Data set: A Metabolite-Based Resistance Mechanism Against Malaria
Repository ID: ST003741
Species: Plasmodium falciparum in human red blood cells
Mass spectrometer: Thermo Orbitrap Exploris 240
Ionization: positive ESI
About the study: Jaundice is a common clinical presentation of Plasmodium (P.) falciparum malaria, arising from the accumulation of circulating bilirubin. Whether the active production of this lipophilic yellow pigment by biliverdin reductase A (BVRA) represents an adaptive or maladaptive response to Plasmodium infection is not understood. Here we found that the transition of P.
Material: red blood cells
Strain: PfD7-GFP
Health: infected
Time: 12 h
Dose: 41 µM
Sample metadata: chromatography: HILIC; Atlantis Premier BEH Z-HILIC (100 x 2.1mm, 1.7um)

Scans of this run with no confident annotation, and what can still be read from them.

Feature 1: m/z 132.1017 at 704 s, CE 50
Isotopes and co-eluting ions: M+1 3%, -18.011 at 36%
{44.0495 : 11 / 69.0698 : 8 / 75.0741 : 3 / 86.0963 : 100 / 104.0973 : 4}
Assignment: Likely Leucine, CC(C)CC(N)C(=O)O or a close isomer (C6H13NO2, [M+H]+). Likely class: Carboxylic acids and derivatives.
Possible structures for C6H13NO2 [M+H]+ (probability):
- Leucine, CC(C)CC(N)C(=O)O 0.82
- something else 0.18
Peaks:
- 86.0963 C5H12N+
- 69.0698 C5H9+
- 44.0495 C2H6N+

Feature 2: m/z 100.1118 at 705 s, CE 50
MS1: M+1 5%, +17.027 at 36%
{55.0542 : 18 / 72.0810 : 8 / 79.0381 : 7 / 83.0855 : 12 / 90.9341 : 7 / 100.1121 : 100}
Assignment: Likely formula C6H13N ([M+H]+, ion C6H14N+).
Possible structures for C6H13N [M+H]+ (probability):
- Cyclohexylamine, NC1CCCCC1 0.24
- 2-ethyl-3-methylcyclopropan-1-amine, CCC1C(C)C1N 0.04
- 3-methylpent-3-en-2-amine, CC=C(C)C(C)N 0.04
- something else 0.68
Peaks:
- 100.1121 precursor
- 83.0855 C6H11+
- 72.0810 C4H10N+
- 55.0542 C4H7+

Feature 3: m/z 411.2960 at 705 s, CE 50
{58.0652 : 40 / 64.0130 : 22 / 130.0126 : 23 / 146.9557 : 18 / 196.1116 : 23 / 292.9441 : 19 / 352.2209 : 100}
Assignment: The ion is C21H39N4O4+. A better scan would help confirm this.

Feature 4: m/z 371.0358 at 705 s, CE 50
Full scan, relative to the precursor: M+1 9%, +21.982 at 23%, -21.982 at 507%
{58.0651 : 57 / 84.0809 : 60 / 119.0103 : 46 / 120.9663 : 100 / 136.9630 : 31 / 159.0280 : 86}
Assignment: Tentatively Inosine-5'-monophosphate, O=c1nc[nH]c2c1ncn2C1OC(COP(=O)(O)O)C(O)C1O (C10H13N4O8P, [M+Na]+).
Possible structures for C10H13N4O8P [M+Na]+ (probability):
- Inosine-5'-monophosphate, O=c1nc[nH]c2c1ncn2C1OC(COP(=O)(O)O)C(O)C1O 0.52
- Inosine 2'-phosphate, O=c1nc[nH]c2c1ncn2C1OC(CO)C(O)C1OP(=O)(O)O 0.06
- O=P(O)(O)OCC1OC(Oc2ncnc3nc[nH]c23)C(O)C1O 0.04
- inosine 3'-monophosphate, O=P(O)(O)OC1C(CO)OC(n2cnc3c(O)ncnc32)C1O 0.03
- something else 0.35
Peaks:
- 136.9630 C2H2O5P+
- 119.0103 C5H4NaO2+
- 84.0809 C5H10N+
- 58.0651 C3H8N+

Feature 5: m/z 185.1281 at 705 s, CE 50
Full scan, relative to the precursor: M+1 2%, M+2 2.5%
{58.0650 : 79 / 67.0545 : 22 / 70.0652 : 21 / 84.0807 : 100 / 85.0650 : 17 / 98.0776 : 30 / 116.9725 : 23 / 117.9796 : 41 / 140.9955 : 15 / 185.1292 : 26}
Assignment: Likely multiply charged ion. This ion alone may not settle the call.

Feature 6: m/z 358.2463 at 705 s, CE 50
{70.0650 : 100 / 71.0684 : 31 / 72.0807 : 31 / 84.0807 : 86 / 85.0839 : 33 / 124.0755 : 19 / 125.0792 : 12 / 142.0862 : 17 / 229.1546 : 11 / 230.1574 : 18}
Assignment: Fragments with one fitting formula: 142.0862 C7H12NO2+, 124.0755 C7H10NO+, 84.0807 C5H10N+, 72.0807 C4H10N+, 70.0650 C4H8N+. Often a marker: 84.0807 (lysine or pipecolate immonium), 70.0650 (proline immonium); isomers are possible. No formula scored well. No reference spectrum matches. The spectrum may be mixed.

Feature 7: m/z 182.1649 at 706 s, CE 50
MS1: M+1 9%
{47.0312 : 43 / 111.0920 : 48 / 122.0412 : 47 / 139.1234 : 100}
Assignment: Likely formula C10H19N3 ([M+H]+, ion C10H20N3+).
Peaks:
- 139.1234 C8H15N2+
- 111.0920 C6H11N2+

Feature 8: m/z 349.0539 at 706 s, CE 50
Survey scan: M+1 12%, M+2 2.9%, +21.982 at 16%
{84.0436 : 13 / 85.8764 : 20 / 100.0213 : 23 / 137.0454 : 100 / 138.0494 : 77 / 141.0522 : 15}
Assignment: Tentatively Inosine-5'-monophosphate, O=c1nc[nH]c2c1ncn2C1OC(COP(=O)(O)O)C(O)C1O or a related isomer (C10H13N4O8P, [M+H]+).
Possible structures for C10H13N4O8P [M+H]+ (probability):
- Inosine-5'-monophosphate, O=c1nc[nH]c2c1ncn2C1OC(COP(=O)(O)O)C(O)C1O 0.30
- Inosine 2'-phosphate, O=c1nc[nH]c2c1ncn2C1OC(CO)C(O)C1OP(=O)(O)O 0.05
- inosine 3'-monophosphate, O=P(O)(O)OC1C(CO)OC(n2cnc3c(O)ncnc32)C1O 0.03
- O=P(O)(O)OCC1OC(Oc2ncnc3nc[nH]c23)C(O)C1O 0.03
- something else 0.59
Peaks:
- 141.0522 C5H7N3O2+•
- 137.0454 C5H5N4O+
- 84.0436 C4H6NO+

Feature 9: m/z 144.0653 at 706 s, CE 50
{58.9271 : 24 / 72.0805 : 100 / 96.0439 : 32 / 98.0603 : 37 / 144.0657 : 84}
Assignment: Likely formula C6H9NO3 ([M+H]+, ion C6H10NO3+). The spectrum may be mixed.
Possible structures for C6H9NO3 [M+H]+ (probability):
- Trimethadione, CN1C(=O)OC(C)(C)C1=O 0.38
- something else 0.62
Peaks:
- 144.0657 precursor
- 98.0603 C5H8NO+
- 96.0439 C5H6NO+
- 72.0805 C4H10N+

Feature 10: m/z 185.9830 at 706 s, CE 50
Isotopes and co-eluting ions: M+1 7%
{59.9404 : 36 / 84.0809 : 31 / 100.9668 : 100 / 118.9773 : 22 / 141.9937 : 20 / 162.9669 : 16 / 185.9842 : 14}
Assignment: Likely inorganic or metal-containing ion.

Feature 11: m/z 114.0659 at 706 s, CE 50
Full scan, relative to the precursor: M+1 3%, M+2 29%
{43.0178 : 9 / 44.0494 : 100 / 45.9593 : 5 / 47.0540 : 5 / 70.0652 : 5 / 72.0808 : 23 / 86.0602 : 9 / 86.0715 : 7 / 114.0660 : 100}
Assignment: [M+H]+ of C4H7N3O, probably Creatinine, CN1CC(=O)NC1=N. Likely class: Carboxylic acids and derivatives.
Possible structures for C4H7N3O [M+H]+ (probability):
- Creatinine, CN1CC(=O)NC1=N 0.87
- something else 0.13
Peaks:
- 114.0660 precursor
- 86.0715 C3H8N3+
- 44.0494 C2H6N+
- 43.0178 C2H3O+

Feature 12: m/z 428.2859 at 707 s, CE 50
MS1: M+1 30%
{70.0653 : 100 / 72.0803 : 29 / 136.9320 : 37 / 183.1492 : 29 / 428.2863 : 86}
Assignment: Ion formula probably C20H38N5O5+.
Peaks:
- 428.2863 precursor
- 183.1492 C10H19N2O+
- 72.0803 C4H10N+
- 70.0653 C4H8N+

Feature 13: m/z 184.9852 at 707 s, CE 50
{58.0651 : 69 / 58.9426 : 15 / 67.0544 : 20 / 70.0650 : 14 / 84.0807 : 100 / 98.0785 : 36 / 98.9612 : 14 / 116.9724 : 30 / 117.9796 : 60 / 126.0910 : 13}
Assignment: Likely inorganic or metal-containing ion. A better scan would help confirm this. The spectrum may be mixed.

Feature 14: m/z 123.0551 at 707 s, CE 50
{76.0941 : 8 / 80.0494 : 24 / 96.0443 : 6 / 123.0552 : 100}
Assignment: Tentatively Nicotinamide, NC(=O)c1cccnc1 (C6H6N2O, [M+H]+).
Possible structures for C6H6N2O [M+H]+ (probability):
- Nicotinamide, NC(=O)c1cccnc1 0.53
- Isonicotinamide, NC(=O)c1ccncc1 0.17
- something else 0.30
Peaks:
- 123.0552 precursor
- 96.0443 C5H6NO+
- 80.0494 C5H6N+

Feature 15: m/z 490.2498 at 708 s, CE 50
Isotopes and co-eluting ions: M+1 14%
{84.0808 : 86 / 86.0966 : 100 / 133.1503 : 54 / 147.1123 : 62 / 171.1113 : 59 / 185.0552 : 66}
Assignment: Ion formula probably C20H36N5O9+.
Peaks:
- 185.0552 C7H9N2O4+
- 147.1123 C6H15N2O2+
- 86.0966 C5H12N+
- 84.0808 C5H10N+

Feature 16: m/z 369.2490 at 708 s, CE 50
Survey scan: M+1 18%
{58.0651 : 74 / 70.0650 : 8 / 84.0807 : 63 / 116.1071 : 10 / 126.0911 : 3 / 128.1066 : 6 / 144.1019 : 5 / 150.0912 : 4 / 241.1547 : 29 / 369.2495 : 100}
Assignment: Ion formula probably C18H33N4O4+.
Peaks:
- 369.2495 precursor
- 241.1547 C12H21N2O3+
- 150.0912 C9H12NO+
- 144.1019 C7H14NO2+
- 128.1066 C7H14NO+
- 126.0911 C7H12NO+
- 116.1071 C6H14NO+
- 84.0807 C5H10N+
- 70.0650 C4H8N+
- 58.0651 C3H8N+

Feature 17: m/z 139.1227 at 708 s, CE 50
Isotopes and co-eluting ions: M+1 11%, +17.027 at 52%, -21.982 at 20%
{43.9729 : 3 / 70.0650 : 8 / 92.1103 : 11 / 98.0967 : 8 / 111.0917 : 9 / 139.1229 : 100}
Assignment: The ion is C8H15N2+.
Peaks:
- 139.1229 precursor
- 111.0917 C6H11N2+
- 98.0967 C6H12N+
- 70.0650 C4H8N+

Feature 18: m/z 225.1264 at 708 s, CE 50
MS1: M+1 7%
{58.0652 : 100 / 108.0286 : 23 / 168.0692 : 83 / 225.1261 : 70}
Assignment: Likely formula C8H20N2O3S ([M+H]+, ion C8H21N2O3S+).
Peaks:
- 225.1261 precursor
- 168.0692 C5H14NO3S+
- 58.0652 C3H8N+

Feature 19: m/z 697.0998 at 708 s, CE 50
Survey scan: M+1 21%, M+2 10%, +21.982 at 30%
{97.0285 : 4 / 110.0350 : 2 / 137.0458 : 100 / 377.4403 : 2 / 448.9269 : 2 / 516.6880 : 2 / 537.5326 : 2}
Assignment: Ion formula probably C20H27N8O16P2+.
Possible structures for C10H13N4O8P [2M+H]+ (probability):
- Inosine-5'-monophosphate, O=c1nc[nH]c2c1ncn2C1OC(COP(=O)(O)O)C(O)C1O 0.30
- something else 0.70
Peaks:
- 137.0458 C5H5N4O+
- 97.0285 C5H5O2+

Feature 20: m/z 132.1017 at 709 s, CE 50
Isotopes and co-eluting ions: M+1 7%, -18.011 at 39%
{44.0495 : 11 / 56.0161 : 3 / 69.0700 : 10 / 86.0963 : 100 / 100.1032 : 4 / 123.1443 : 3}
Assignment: Likely Leucine, CC(C)CC(N)C(=O)O or a close isomer (C6H13NO2, [M+H]+). Likely class: Carboxylic acids and derivatives.
Possible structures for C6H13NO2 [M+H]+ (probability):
- Leucine, CC(C)CC(N)C(=O)O 0.82
- something else 0.18
Peaks:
- 86.0963 C5H12N+
- 69.0700 C5H9+
- 44.0495 C2H6N+

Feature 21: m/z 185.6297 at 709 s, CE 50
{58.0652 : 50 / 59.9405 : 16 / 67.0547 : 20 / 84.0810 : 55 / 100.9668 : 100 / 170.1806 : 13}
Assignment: No formula scored well. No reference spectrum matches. The spectrum may be mixed.

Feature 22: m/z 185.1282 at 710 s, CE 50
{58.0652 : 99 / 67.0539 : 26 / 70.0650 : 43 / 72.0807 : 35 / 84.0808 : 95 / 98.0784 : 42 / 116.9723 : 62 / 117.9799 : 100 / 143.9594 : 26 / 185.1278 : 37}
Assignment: Likely multiply charged ion. This ion alone may not settle the call.

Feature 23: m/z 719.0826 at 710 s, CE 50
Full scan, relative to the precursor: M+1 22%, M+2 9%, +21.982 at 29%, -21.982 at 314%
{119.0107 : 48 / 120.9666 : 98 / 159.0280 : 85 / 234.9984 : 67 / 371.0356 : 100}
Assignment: The ion is C20H26N8NaO16P2+. Likely class: Purine nucleotides.

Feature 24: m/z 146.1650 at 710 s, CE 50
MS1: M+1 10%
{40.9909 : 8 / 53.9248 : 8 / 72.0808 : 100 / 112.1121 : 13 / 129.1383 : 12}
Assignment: Tentatively spermidine, NCCCCNCCCN or a related isomer (C7H19N3, [M+H]+). Likely class: Organonitrogen compounds.
Possible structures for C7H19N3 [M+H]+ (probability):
- spermidine, NCCCCNCCCN 0.39
- something else 0.61
Peaks:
- 129.1383 C7H17N2+
- 72.0808 C4H10N+

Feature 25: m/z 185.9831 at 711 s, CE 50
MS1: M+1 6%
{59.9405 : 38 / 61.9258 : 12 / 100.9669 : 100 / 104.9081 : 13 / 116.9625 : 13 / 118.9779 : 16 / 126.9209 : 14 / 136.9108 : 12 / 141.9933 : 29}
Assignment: Likely inorganic or metal-containing ion.

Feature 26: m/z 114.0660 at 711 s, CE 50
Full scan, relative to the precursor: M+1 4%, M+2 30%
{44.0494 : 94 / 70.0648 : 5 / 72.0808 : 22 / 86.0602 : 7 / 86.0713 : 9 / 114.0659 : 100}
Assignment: [M+H]+ of C4H7N3O, probably Creatinine, CN1CC(=O)NC1=N. Likely class: Carboxylic acids and derivatives.
Possible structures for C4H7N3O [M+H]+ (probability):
- Creatinine, CN1CC(=O)NC1=N 0.87
- something else 0.13
Peaks:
- 114.0659 precursor
- 86.0713 C3H8N3+
- 44.0494 C2H6N+

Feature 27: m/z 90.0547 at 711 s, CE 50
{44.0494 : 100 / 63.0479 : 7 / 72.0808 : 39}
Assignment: Likely formula C3H7NO2 ([M+H]+, ion C3H8NO2+).
Possible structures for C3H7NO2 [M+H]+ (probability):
- Alanine, CC(N)C(=O)O 0.23
- beta-Alanine, NCCC(=O)O 0.04
- Sarcosine, CNCC(=O)O 0.04
- something else 0.69
Peaks:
- 44.0494 C2H6N+

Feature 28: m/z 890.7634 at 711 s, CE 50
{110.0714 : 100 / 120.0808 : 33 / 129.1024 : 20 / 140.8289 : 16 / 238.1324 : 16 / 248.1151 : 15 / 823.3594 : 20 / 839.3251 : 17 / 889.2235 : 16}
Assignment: Fragments with one fitting formula: 129.1024 C6H13N2O+, 120.0808 C8H10N+, 110.0714 C5H8N3+. Often a marker: 120.0808 (phenylalanine immonium), 110.0714 (histidine immonium); isomers are possible. No formula scored well. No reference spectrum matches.

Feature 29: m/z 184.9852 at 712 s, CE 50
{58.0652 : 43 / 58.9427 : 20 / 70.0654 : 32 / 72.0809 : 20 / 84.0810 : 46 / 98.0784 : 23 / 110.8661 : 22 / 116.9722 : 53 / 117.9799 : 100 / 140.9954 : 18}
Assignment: Likely inorganic or metal-containing ion. A better scan would help confirm this. The spectrum may be mixed.

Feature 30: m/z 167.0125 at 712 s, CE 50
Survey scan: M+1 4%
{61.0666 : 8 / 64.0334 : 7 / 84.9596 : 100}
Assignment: Likely calcium adduct ion: CaC5H7N2O2+. A better scan would help confirm this.

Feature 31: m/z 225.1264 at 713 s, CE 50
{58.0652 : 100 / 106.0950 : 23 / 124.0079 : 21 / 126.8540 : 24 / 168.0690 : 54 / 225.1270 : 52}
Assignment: Likely formula C8H20N2O3S ([M+H]+, ion C8H21N2O3S+).
Peaks:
- 225.1270 precursor
- 168.0690 C5H14NO3S+
- 58.0652 C3H8N+

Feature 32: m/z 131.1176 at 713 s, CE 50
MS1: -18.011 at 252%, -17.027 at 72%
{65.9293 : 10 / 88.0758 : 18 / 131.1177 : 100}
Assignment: Likely formula C6H14N2O ([M+H]+, ion C6H15N2O+). A better scan would help confirm this.
Peaks:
- 131.1177 precursor
- 88.0758 C4H10NO+

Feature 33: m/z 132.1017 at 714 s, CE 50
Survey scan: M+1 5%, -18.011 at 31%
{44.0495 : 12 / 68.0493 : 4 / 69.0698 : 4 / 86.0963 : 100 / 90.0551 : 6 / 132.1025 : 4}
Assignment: Likely Leucine, CC(C)CC(N)C(=O)O or a close isomer (C6H13NO2, [M+H]+). Likely class: Carboxylic acids and derivatives.
Possible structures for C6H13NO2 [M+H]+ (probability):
- Leucine, CC(C)CC(N)C(=O)O 0.82
- something else 0.18
Peaks:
- 132.1025 precursor
- 90.0551 C3H8NO2+
- 86.0963 C5H12N+
- 69.0698 C5H9+
- 68.0493 C4H6N+
- 44.0495 C2H6N+

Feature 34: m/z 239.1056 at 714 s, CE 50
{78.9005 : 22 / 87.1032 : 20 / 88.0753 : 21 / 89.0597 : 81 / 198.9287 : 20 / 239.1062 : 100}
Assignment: Likely formula C8H18N2O4S ([M+H]+, ion C8H19N2O4S+). The spectrum may be mixed.
Possible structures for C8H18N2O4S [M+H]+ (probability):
- 4-(2-Hydroxyethyl)-1-piperazineethanesulfonic acid, O=S(=O)(O)CCN1CCN(CCO)CC1 0.34
- something else 0.66
Peaks:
- 239.1062 precursor
- 89.0597 C4H9O2+
- 88.0753 C4H10NO+
